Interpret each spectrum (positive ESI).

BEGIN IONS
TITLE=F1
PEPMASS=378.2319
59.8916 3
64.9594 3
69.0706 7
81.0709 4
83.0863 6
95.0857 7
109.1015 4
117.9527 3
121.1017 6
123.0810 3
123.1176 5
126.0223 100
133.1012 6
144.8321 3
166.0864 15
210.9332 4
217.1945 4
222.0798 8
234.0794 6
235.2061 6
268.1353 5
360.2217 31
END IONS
Ion formula probably C18H36NO5S+. Confidence 0.58. RT 18.9 min.
Peak formulas, by exact mass: 360.2217 C18H34NO4S+ (H2O lost) | 235.2061 C16H27O+ | 234.0794 C9H16NO4S+ | 222.0798 C8H16NO4S+ | 166.0864 C9H12NO2+ | 133.1012 C10H13+ | 126.0223 C2H8NO3S+ | 123.1176 C9H15+ | 121.1017 C9H13+ | 109.1015 C8H13+ | 95.0857 C7H11+ | 83.0863 C6H11+ | 69.0706 C5H9+

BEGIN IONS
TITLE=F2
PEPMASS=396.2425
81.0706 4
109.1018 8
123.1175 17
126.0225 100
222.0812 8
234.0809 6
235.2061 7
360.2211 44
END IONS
Ion C18H38NO6S+, likely [M+H]+ of C18H37NO6S; structure open. Class: Fatty Acyls. Confidence 0.82. RT 18.9 min.
Candidates for C18H37NO6S [M+H]+, with the chance of each: O=C(CCCCCCCCC(O)CCCCCCO)NCCS(=O)(=O)O (in silico): 0.13 | CCCCCCCCCC(O)(CO)CCC(C)C(=O)NCCS(=O)(=O)O (in silico): 0.03 | none of these: 0.84
Peak formulas, by exact mass: 360.2211 C18H34NO4S+ (2 H2O lost) | 235.2061 C16H27O+ | 222.0812 C8H16NO4S+ | 126.0225 C2H8NO3S+ | 123.1175 C9H15+ | 109.1018 C8H13+ | 81.0706 C6H9+

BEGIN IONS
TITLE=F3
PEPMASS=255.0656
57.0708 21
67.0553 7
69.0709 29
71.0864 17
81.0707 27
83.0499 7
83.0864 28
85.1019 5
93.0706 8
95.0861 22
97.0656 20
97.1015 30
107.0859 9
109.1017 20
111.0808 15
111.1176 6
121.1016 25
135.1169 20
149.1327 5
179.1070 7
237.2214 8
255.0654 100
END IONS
By mass alone: 97.0656 C6H9O+, 85.1019 C6H13+, 83.0864 C6H11+, 83.0499 C5H7O+, 81.0707 C6H9+, 71.0864 C5H11+, 69.0709 C5H9+, 67.0553 C5H7+, 57.0708 C4H9+. Formula: undetermined. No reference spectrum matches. RT 18.9 min.

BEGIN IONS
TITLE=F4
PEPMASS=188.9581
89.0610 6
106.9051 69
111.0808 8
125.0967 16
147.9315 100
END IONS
Reads as inorganic or metal-containing ion. Confidence 0.80. RT 18.9 min.

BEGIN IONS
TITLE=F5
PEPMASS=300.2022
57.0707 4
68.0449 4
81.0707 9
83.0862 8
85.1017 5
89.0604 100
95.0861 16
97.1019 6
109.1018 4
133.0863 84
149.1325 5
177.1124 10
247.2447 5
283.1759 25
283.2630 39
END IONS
Likely Hexaethylene glycol, OCCOCCOCCOCCOCCOCCO (C12H26O7, [M+NH4]+). Class: Organooxygen compounds. Confidence 0.90. RT 19.0 min.
Candidates for C12H26O7 [M+NH4]+, with the chance of each: Hexaethylene glycol, OCCOCCOCCOCCOCCOCCO: 0.90 | none of these: 0.10
Peak formulas, by exact mass: 283.1759 C12H27O7+ (NH3 lost) | 149.1325 C11H17+ | 133.0863 C6H13O3+ (piece *CCOCCOCCO) | 109.1018 C8H13+ | 97.1019 C7H13+ | 95.0861 C7H11+ | 89.0604 C4H9O2+ (piece *CCOCCO) | 85.1017 C6H13+ | 83.0862 C6H11+ | 81.0707 C6H9+ | 57.0707 C4H9+

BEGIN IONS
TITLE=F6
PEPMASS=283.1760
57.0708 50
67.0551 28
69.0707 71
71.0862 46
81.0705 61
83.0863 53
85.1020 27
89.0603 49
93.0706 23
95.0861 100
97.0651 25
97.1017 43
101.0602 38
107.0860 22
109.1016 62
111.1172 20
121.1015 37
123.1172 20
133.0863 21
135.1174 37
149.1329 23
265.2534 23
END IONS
Ion C12H27O7+, likely [M+H]+ of C12H26O7; structure open. Confidence 0.76. RT 19.0 min.
Candidates for C12H26O7 [M+H]+, with the chance of each: Hexaethylene glycol, OCCOCCOCCOCCOCCOCCO: 0.29 | none of these: 0.71
Peak formulas, by exact mass: 149.1329 C11H17+ | 135.1174 C10H15+ | 133.0863 C6H13O3+ | 123.1172 C9H15+ | 121.1015 C9H13+ | 111.1172 C8H15+ | 109.1016 C8H13+ | 107.0860 C8H11+ | 101.0602 C5H9O2+ | 97.1017 C7H13+ | 97.0651 C6H9O+ | 95.0861 C7H11+ | 93.0706 C7H9+ | 89.0603 C4H9O2+ | 85.1020 C6H13+ | 83.0863 C6H11+ | 81.0705 C6H9+ | 71.0862 C5H11+ | 69.0707 C5H9+ | 67.0551 C5H7+ | 57.0708 C4H9+

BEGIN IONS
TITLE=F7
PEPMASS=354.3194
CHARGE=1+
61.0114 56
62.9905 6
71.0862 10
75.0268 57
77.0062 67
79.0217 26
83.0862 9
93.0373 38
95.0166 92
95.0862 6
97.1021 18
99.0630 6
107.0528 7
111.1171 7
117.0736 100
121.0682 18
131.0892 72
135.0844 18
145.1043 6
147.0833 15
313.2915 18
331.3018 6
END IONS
By mass alone: 111.1171 C8H15+, 97.1021 C7H13+, 95.0862 C7H11+, 83.0862 C6H11+, 71.0862 C5H11+. Formula: undetermined. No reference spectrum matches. RT 19.1 min.

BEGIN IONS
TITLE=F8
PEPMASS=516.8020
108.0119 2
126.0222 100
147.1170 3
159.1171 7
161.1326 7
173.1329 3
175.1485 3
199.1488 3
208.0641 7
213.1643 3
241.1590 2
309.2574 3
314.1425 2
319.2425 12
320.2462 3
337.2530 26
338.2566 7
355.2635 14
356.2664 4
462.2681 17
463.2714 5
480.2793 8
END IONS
By mass alone: 161.1326 C12H17+, 159.1171 C12H15+. Formula: undetermined. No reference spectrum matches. RT 19.2 min.

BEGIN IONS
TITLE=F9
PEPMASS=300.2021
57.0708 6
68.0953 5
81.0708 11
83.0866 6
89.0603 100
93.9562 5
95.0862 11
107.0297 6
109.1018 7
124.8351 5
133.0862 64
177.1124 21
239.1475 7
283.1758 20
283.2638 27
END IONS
Likely Hexaethylene glycol, OCCOCCOCCOCCOCCOCCO (C12H26O7, [M+NH4]+). Class: Organooxygen compounds. Confidence 0.90. RT 19.2 min.
Candidates for C12H26O7 [M+NH4]+, with the chance of each: Hexaethylene glycol, OCCOCCOCCOCCOCCOCCO: 0.90 | none of these: 0.10
Peak formulas, by exact mass: 283.1758 C12H27O7+ (NH3 lost) | 133.0862 C6H13O3+ (piece *CCOCCOCCO) | 109.1018 C8H13+ | 95.0862 C7H11+ | 89.0603 C4H9O2+ (piece *CCOCCO) | 83.0866 C6H11+ | 81.0708 C6H9+ | 57.0708 C4H9+

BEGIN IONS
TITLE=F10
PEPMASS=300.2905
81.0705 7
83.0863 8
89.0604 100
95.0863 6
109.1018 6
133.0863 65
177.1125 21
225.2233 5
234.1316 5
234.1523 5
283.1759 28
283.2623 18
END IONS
The ion is C18H38NO2+. RT 19.2 min.

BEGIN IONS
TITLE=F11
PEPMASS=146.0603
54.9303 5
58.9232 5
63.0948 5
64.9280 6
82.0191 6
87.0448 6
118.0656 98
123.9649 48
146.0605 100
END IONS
The ion is C9H8NO+. This scan alone may not settle the call. Confidence 0.98. RT 19.3 min.
Peak formulas, by exact mass: 146.0605 C9H8NO+ precursor | 118.0656 C8H8N+ (CO lost)

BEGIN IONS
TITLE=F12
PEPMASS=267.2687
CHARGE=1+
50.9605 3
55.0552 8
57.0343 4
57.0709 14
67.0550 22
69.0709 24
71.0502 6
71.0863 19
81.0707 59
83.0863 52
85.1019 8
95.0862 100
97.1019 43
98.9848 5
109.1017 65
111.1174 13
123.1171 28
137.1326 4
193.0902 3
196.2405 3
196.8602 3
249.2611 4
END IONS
A weak lead: FOH 18:2, C18H34O, [M+H]+. Confidence 0.53. RT 19.3 min.
Peak formulas, by exact mass: 137.1326 C10H17+ | 123.1171 C9H15+ | 111.1174 C8H15+ | 109.1017 C8H13+ | 97.1019 C7H13+ | 95.0862 C7H11+ | 85.1019 C6H13+ | 83.0863 C6H11+ | 81.0707 C6H9+ | 71.0863 C5H11+ | 71.0502 C4H7O+ | 69.0709 C5H9+ | 67.0550 C5H7+ | 57.0709 C4H9+ | 55.0552 C4H7+

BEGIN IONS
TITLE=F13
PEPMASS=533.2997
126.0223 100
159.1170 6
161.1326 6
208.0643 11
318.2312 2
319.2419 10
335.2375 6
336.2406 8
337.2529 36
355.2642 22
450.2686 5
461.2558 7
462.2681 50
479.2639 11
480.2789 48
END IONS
Ion C26H46NO8S+, likely [M+H]+ of C26H45NO8S; structure open. The selected precursor is its M+1 isotope peak. Confidence 0.76. RT 19.4 min.

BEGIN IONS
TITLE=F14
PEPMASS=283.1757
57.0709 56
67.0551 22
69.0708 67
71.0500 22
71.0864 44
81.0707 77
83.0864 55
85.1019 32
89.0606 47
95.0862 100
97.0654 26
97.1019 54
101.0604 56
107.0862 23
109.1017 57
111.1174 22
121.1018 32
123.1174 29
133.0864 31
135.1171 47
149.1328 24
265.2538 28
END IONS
Ion C12H27O7+, likely [M+H]+ of C12H26O7; structure open. Confidence 0.76. RT 19.5 min.
Candidates for C12H26O7 [M+H]+, with the chance of each: Hexaethylene glycol, OCCOCCOCCOCCOCCOCCO: 0.29 | none of these: 0.71
Peak formulas, by exact mass: 149.1328 C11H17+ | 135.1171 C10H15+ | 133.0864 C6H13O3+ | 123.1174 C9H15+ | 121.1018 C9H13+ | 111.1174 C8H15+ | 109.1017 C8H13+ | 107.0862 C8H11+ | 101.0604 C5H9O2+ | 97.1019 C7H13+ | 97.0654 C6H9O+ | 95.0862 C7H11+ | 89.0606 C4H9O2+ | 85.1019 C6H13+ | 83.0864 C6H11+ | 81.0707 C6H9+ | 71.0864 C5H11+ | 71.0500 C4H7O+ | 69.0708 C5H9+ | 67.0551 C5H7+ | 57.0709 C4H9+

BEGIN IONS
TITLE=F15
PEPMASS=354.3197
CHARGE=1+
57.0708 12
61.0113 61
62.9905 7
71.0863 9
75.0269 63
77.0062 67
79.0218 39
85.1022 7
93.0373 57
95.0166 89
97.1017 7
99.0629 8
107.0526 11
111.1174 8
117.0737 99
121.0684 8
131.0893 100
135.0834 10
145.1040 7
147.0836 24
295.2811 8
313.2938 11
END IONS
By mass alone: 111.1174 C8H15+, 97.1017 C7H13+, 85.1022 C6H13+, 71.0863 C5H11+, 57.0708 C4H9+. Formula: undetermined. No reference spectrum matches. RT 19.6 min.

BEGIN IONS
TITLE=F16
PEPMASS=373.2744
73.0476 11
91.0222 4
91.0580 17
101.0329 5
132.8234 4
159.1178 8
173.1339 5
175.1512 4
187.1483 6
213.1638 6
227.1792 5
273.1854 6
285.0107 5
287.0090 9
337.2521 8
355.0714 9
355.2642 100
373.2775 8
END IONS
Ion C24H37O3+, likely [M+H]+ of C24H36O3; structure open. Confidence 0.85. RT 19.6 min.
Peak formulas, by exact mass: 373.2775 C24H37O3+ precursor | 355.2642 C24H35O2+ (H2O lost) | 337.2521 C24H33O+ (2 H2O lost) | 273.1854 C18H25O2+ | 227.1792 C17H23+ | 213.1638 C16H21+ | 187.1483 C14H19+ | 173.1339 C13H17+ | 159.1178 C12H15+

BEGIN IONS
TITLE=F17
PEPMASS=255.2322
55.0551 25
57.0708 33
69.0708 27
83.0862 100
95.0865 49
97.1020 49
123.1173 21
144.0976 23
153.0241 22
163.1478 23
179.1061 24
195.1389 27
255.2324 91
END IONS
Ion C16H31O2+, likely [M+H]+ of C16H30O2; structure open. Confidence 0.86. RT 19.7 min.
Candidates for C16H30O2 [M+H]+, with the chance of each: 11Z-Tetradecenyl acetate, CCC=CCCCCCCCCCCOC(C)=O: 0.18 | 5-hexadecanolide, CCCCCCCCCCCC1CCCC(=O)O1: 0.10 | 13-methyl-oxacyclohexadecan-2-one, CC1CCCCCCCCCCC(=O)OCCC1: 0.05 | none of these: 0.67
Peak formulas, by exact mass: 255.2324 C16H31O2+ precursor | 123.1173 C9H15+ | 97.1020 C7H13+ | 95.0865 C7H11+ | 83.0862 C6H11+ | 69.0708 C5H9+ | 57.0708 C4H9+ | 55.0551 C4H7+

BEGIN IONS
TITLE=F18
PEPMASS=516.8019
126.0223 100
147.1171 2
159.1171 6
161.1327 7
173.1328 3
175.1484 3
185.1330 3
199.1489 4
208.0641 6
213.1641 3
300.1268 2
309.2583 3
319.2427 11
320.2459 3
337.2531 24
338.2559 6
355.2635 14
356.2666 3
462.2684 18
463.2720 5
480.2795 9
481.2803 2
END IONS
By mass alone: 161.1327 C12H17+, 159.1171 C12H15+. Formula: undetermined. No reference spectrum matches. RT 19.8 min.

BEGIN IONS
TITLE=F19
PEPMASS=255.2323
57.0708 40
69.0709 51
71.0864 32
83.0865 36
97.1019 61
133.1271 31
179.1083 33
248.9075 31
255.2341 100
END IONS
Ion C16H31O2+, likely [M+H]+ of C16H30O2; structure open. Confidence 0.76. RT 19.9 min.
Candidates for C16H30O2 [M+H]+, with the chance of each: 5-hexadecanolide, CCCCCCCCCCCC1CCCC(=O)O1: 0.20 | Citronellyl hexanoate, CCCCCC(=O)OCCC(C)CCC=C(C)C: 0.05 | none of these: 0.75
Peak formulas, by exact mass: 255.2341 C16H31O2+ precursor | 97.1019 C7H13+ | 83.0865 C6H11+ | 71.0864 C5H11+ | 69.0709 C5H9+ | 57.0708 C4H9+

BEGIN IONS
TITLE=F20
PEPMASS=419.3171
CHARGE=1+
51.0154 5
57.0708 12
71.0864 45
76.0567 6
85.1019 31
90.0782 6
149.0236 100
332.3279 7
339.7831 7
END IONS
Ranked ion formulas (unconfirmed): C26H43O4+, score 0.73. If right, neutral C26H42O4, [M+H]+. If C26H43O4+: assigned ions: 149.0236 C8H5O3+, 85.1019 C6H13+, 71.0864 C5H11+, 57.0708 C4H9+. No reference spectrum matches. RT 20.0 min.

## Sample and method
Sample origin: Mus musculus
Acquired on: Q-Exactive
Study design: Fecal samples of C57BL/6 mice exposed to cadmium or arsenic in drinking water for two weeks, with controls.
This injection: material: feces; method: nanoLC Q-Exactive positive DDA; medium: drinking water; strain: C57BL/6; time: 2 weeks exposure
Dataset: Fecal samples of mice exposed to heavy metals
